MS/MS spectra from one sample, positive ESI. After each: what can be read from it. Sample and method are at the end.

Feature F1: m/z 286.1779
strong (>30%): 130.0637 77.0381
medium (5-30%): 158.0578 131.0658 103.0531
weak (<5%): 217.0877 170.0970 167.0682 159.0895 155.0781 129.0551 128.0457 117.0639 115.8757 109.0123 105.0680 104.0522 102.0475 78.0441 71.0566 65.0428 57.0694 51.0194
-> C18H24NO2+; most likely C18H23NO2 as [M+H]+. No structure assigned. RT = 110 s.
Peak formulas, by exact mass: 77.0381 = C6H5+ | 103.0531 = C8H7+ (C10H17NO2 lost) | 130.0637 = C9H8N+ (C9H16O2 lost)
Ranked candidates for C18H23NO2 [M+H]+: CCCCCC=CCOC(=O)Cc1c[nH]c2ccccc12 (in silico), p=0.14 | not listed, p=0.86

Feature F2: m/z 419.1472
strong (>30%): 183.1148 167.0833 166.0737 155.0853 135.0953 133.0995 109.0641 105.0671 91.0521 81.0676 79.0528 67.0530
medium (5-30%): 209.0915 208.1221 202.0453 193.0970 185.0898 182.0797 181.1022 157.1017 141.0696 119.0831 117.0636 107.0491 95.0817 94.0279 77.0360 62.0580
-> Low-mass fragments fit 155.0853 C12H11+, 141.0696 C11H9+. RT = 111 s

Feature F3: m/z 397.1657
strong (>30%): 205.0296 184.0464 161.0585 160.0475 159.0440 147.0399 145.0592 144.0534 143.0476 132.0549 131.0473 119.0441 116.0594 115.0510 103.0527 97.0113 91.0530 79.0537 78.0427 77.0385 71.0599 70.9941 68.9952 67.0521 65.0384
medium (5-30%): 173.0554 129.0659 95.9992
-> Low-mass fragments fit 145.0592 C5H9N2O3+, 77.0385 C6H5+, 71.0599 C3H7N2+. RT = 112 s

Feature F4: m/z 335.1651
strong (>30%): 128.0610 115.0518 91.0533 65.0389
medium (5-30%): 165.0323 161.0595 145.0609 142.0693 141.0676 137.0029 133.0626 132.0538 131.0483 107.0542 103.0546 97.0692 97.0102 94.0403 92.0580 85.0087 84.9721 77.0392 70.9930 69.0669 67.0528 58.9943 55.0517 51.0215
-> Low-mass fragments fit 103.0546 C8H7+, 77.0392 C6H5+, 65.0389 C5H5+. RT = 132 s

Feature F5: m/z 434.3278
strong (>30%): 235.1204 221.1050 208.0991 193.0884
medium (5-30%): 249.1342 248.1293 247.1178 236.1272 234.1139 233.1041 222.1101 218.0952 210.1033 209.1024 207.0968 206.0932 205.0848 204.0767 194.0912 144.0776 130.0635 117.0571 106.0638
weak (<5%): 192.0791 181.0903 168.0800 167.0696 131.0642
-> Tentative formulas, best first: C23H48NO4S+ 0.23. RT = 164 s

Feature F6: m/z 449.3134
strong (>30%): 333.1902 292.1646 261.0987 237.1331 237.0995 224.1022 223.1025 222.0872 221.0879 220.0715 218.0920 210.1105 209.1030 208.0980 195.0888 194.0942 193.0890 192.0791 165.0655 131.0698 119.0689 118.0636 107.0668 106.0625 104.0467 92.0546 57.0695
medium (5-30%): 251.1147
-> Low-mass fragments fit 119.0689 C5H11O3+, 57.0695 C4H9+. RT = 167 s

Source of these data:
Species: Antarctic bacteria
Instrument: Agilent QTOF
Preparation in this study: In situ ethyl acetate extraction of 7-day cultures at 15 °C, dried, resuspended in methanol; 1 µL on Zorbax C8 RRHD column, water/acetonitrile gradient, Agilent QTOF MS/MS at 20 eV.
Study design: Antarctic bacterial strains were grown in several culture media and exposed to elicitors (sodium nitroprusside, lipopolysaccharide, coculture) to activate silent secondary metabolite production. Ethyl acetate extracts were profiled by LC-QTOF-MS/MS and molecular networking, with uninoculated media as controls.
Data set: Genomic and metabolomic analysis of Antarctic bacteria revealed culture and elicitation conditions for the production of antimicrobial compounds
Tags: Metabolome, Antarctic, Bacteria
Accession: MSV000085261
